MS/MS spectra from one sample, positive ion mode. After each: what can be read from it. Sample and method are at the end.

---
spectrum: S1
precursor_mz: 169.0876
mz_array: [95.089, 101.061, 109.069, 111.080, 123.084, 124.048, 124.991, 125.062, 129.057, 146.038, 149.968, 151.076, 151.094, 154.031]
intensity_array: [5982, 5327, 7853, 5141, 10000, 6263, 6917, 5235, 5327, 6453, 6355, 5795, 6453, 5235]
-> Unassigned. RT 70 s.

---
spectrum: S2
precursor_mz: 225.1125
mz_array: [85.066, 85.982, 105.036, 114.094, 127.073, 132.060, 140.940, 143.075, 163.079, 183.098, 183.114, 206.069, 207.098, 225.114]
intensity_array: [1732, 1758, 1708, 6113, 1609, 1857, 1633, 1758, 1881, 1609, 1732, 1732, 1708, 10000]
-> Low-mass fragments fit 114.094 C6H12NO+. RT 70 s.

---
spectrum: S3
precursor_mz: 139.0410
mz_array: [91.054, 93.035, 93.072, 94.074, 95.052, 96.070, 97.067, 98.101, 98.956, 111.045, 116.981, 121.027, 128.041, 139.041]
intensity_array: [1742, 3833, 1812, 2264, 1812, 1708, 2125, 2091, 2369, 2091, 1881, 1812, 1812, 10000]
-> Best ion formula, uncertain: C7H7O3+. This scan alone may not settle the call. RT 70 s.

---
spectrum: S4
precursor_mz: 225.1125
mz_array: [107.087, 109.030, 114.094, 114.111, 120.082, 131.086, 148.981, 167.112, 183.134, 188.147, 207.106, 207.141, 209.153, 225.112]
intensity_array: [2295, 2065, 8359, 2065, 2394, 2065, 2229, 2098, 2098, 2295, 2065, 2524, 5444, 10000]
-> Low-mass fragments fit 114.094 C6H12NO+, 107.087 C8H11+. RT 73 s.

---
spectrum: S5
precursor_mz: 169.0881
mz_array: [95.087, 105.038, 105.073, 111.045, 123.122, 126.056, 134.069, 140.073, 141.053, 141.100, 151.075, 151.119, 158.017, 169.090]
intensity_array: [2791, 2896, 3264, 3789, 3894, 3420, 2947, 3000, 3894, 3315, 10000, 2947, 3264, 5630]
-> Precursor loses CH2O2 + H2O to 105.073, C2H2O3 to 95.087. Low-mass fragments fit 95.087 C7H11+. RT 73 s.

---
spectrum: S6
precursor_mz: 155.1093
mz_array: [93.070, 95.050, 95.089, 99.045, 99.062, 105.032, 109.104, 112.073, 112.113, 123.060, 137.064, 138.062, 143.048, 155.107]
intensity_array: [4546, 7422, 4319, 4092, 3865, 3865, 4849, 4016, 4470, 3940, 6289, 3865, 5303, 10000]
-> Composition C9H15O2+; not identified further. This scan alone may not settle the call. RT 74 s.

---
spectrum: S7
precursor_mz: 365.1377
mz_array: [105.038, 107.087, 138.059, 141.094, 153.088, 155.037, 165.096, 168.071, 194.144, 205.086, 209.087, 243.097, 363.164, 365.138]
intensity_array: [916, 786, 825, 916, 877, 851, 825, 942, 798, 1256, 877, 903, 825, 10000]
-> Best ion formula, uncertain: C20H22NaO5+. Another ion of the same compound would help confirm this. RT 78 s.

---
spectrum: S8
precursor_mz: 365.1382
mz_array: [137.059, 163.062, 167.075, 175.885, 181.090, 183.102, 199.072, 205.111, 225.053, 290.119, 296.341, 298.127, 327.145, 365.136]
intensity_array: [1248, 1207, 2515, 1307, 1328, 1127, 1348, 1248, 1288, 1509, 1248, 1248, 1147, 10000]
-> Composition C20H22NaO5+; not identified further. Another ion of the same compound would help confirm this. RT 80 s.

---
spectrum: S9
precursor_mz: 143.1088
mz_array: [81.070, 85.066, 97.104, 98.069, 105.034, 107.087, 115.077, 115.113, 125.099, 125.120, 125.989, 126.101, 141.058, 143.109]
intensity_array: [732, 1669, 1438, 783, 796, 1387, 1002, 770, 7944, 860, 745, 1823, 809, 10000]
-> Best ion formula, uncertain: C8H15O2+. RT 84 s.
Possible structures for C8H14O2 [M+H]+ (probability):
0.09 CCCC1CCCC(=O)O1
0.03 4,7-dimethyloxepan-2-one, CC1CCC(C)OC(=O)C1
0.03 6,7-dimethyloxepan-2-one, CC1CCCC(=O)OC1C
0.85 other
Assigned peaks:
143.109 C8H15O2+ precursor
125.099 C8H13O+ (loss of H2O)
115.113 C7H15O+ (loss of CO)
115.077 C6H11O2+ (loss of C2H4)
107.087 C8H11+ (loss of 2 H2O)
85.066 C5H9O+ (loss of C3H6O)
81.070 C6H9+ (loss of C2H6O2)

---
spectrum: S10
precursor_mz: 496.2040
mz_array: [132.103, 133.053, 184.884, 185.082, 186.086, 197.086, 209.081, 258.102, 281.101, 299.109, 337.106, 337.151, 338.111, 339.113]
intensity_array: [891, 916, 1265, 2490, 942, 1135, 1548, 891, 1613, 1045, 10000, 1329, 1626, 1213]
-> Best ion formula, uncertain: C20H34NO13+. This scan alone may not settle the call. RT 85 s.
Assigned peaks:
337.151 C14H25O9+
209.081 C11H13O4+
185.082 C9H13O4+

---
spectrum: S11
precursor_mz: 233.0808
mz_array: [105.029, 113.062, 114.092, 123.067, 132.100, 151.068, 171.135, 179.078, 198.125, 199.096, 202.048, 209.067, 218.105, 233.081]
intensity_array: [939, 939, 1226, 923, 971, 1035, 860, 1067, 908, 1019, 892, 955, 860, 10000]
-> Low-mass fragments fit 113.062 C6H9O2+. RT 85 s.

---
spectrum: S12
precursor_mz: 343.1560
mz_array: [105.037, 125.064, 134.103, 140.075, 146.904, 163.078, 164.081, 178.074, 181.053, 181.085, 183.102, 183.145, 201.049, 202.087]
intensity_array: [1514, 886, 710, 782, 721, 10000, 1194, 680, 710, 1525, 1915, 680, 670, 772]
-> Likely Di(propylene glycol) dibenzoate, CC(COCC(C)OC(=O)c1ccccc1)OC(=O)c1ccccc1 or a close isomer (C20H22O5, [M+H]+). RT 85 s.
Possible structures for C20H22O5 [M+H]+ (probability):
0.43 Di(propylene glycol) dibenzoate, CC(COCC(C)OC(=O)c1ccccc1)OC(=O)c1ccccc1
0.03 2-(2-benzoyloxypropoxy)propyl benzoate, CC(COC(=O)c1ccccc1)OCC(C)OC(=O)c1ccccc1
0.54 other
Assigned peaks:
183.102 C10H15O3+
181.053 C9H9O4+
163.078 C10H11O2+

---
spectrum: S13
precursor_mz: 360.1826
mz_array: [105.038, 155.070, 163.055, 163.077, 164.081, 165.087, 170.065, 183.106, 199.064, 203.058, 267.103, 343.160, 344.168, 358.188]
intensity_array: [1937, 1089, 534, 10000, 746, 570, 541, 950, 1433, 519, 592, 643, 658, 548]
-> Best ion formula, uncertain: C20H26NO5+. RT 86 s.
Possible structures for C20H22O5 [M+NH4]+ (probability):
0.21 Di(propylene glycol) dibenzoate, CC(COCC(C)OC(=O)c1ccccc1)OC(=O)c1ccccc1
0.79 other
Assigned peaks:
343.160 C20H23O5+ (loss of NH3)
267.103 C17H15O3+ (loss of C3H11NO2)
163.077 C10H11O2+
163.055 C13H7+

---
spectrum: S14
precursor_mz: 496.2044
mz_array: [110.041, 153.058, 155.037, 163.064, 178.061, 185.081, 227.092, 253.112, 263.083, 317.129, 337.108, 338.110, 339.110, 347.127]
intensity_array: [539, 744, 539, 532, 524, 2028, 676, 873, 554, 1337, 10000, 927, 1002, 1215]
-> Best ion formula, uncertain: C20H34NO13+. This scan alone may not settle the call. Some main peaks are unassigned, so the spectrum may be mixed. RT 86 s.

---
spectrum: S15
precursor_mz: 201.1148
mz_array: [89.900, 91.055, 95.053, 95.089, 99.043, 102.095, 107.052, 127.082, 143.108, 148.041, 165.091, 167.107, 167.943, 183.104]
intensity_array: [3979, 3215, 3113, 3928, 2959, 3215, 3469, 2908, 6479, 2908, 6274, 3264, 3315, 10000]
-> Best ion formula, uncertain: C10H17O4+. Some main peaks are unassigned, so the spectrum may be mixed. RT 86 s.

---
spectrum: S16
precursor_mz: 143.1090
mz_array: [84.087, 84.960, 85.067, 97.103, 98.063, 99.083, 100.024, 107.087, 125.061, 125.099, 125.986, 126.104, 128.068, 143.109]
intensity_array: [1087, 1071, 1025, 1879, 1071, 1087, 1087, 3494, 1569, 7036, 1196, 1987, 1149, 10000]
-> Best ion formula, uncertain: C8H15O2+. RT 87 s.

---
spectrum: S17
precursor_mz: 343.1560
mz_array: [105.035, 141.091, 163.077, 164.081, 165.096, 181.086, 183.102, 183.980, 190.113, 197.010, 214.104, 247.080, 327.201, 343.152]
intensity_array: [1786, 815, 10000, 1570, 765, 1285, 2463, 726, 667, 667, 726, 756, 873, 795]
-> Likely Di(propylene glycol) dibenzoate, CC(COCC(C)OC(=O)c1ccccc1)OC(=O)c1ccccc1 or a close isomer (C20H22O5, [M+H]+). RT 87 s.
Possible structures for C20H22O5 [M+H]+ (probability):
0.43 Di(propylene glycol) dibenzoate, CC(COCC(C)OC(=O)c1ccccc1)OC(=O)c1ccccc1
0.04 3-(2-benzoyloxypropoxy)propyl benzoate, CC(COCCCOC(=O)c1ccccc1)OC(=O)c1ccccc1
0.03 2-(2-benzoyloxypropoxy)propyl benzoate, CC(COC(=O)c1ccccc1)OCC(C)OC(=O)c1ccccc1
0.50 other
Assigned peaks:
247.080 C17H11O2+ (loss of C3H12O3)
183.102 C10H15O3+
181.086 C10H13O3+
163.077 C10H11O2+
141.091 C8H13O2+
105.035 C7H5O+

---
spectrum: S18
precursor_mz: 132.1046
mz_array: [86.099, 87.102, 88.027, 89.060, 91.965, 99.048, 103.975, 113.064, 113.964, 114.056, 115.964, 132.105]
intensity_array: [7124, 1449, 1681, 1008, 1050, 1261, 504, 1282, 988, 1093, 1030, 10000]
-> Precursor loses CH2O2 to 86.099. Low-mass fragments fit 86.099 C5H12N+. RT 87 s.

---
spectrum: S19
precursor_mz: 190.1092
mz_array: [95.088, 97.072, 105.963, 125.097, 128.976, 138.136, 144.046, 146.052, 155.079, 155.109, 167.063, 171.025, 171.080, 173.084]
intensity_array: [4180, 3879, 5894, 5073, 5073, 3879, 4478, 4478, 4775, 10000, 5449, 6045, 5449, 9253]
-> Best ion formula, uncertain: C8H16NO4+. This scan alone may not settle the call. Some main peaks are unassigned, so the spectrum may be mixed. RT 89 s.

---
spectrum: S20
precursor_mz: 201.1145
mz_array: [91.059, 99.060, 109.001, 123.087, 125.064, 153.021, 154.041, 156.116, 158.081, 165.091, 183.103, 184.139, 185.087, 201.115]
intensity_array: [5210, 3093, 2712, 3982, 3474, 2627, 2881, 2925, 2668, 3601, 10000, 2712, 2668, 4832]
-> Best ion formula, uncertain: C10H17O4+. This scan alone may not settle the call. Some main peaks are unassigned, so the spectrum may be mixed. RT 89 s.

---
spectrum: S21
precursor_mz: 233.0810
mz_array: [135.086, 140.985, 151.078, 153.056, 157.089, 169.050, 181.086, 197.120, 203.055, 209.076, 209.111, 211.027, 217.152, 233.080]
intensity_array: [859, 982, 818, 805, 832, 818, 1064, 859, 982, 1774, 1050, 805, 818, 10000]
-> Best ion formula, uncertain: C11H14NaO4+. Another ion of the same compound would help confirm this. RT 90 s.

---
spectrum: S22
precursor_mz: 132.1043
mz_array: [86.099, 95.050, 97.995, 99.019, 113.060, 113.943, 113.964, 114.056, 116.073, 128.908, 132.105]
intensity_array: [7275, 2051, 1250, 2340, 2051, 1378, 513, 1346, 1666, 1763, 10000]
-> Precursor loses CH2O2 to 86.099. Low-mass fragments fit 116.073 C5H10NO2+. RT 90 s.

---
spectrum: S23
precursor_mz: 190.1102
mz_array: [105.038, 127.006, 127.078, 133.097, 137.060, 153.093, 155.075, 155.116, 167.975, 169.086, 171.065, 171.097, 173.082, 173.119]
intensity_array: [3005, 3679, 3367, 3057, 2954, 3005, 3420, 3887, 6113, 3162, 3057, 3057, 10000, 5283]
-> Best ion formula, uncertain: C8H16NO4+. This scan alone may not settle the call. Some main peaks are unassigned, so the spectrum may be mixed. RT 93 s.

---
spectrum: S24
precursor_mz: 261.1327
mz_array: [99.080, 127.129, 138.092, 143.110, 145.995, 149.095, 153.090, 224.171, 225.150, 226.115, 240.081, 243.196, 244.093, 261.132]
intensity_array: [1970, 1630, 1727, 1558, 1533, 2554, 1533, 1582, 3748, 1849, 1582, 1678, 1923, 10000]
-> Precursor loses C6H10O5 to 99.080. RT 95 s.

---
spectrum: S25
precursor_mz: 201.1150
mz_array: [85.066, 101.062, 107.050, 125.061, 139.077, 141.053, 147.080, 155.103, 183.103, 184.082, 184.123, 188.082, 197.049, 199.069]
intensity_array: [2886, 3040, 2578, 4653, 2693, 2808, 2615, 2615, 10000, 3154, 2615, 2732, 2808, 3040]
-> Best ion formula, uncertain: C10H17O4+. RT 95 s.

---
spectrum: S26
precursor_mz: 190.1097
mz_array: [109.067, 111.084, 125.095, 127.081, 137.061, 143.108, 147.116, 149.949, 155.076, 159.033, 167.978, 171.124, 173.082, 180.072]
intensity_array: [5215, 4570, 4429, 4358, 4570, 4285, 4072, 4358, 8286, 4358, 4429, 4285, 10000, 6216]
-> Best ion formula, uncertain: C8H16NO4+. Some main peaks are unassigned, so the spectrum may be mixed. RT 96 s.

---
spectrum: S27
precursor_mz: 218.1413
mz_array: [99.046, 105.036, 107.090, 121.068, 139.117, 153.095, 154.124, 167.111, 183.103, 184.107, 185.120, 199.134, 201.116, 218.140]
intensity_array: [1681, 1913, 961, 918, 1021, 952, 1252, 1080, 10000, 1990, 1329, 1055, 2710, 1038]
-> Best ion formula, uncertain: C10H20NO4+. RT 97 s.
Assigned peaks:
218.140 C10H20NO4+ precursor
201.116 C10H17O4+ (loss of NH3)
183.103 C10H15O3+ (loss of H2O + NH3)
154.124 C9H16NO+ (loss of CH2O2 + H2O)
105.036 C7H5O+
99.046 C5H7O2+

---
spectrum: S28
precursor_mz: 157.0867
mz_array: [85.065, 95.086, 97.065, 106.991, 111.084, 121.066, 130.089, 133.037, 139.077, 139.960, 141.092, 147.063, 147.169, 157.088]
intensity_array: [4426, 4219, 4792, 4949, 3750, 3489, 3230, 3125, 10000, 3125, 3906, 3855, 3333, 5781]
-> Composition C8H13O3+; not identified further. RT 97 s.

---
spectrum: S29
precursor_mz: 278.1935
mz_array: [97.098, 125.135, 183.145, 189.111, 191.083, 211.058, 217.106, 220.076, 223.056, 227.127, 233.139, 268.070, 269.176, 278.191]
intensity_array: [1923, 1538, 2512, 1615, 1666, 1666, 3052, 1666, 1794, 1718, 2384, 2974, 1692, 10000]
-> Best ion formula, uncertain: C20H24N+. This scan alone may not settle the call. Some main peaks are unassigned, so the spectrum may be mixed. RT 101 s.

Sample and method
Species: Homo sapiens
Instrument: maXis
Preparation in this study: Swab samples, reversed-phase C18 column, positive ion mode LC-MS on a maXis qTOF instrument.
Material: swab, mouth
Method: C18 column, positive mode, maXis
Title: Surferbiome Morocco
Repository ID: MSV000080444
